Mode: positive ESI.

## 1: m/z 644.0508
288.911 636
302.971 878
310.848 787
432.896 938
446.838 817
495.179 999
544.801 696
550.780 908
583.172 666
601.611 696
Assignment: Reads as inorganic or metal-containing ion. Estimated probability 0.65. Elutes at 0.2 min.

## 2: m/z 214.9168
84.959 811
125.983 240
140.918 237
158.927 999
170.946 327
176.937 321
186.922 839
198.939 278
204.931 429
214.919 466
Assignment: Reads as inorganic or metal-containing ion. Estimated probability 0.80. Elutes at 0.2 min.

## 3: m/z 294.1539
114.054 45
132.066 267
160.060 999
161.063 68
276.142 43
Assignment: C12H24NO7+; most likely C12H23NO7 as [M+H]+. No structure assigned. Class: Carboxylic acids and derivatives. Estimated probability 0.77. Elutes at 0.4 min.
Peak assignments: m/z 114.054 C5H8NO2+ | m/z 132.066 C5H10NO3+ | m/z 160.060 C6H10NO4+

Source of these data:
Species: Homo sapiens
Mass spectrometer: maXis
Data set: DrugMetabolism
Tags: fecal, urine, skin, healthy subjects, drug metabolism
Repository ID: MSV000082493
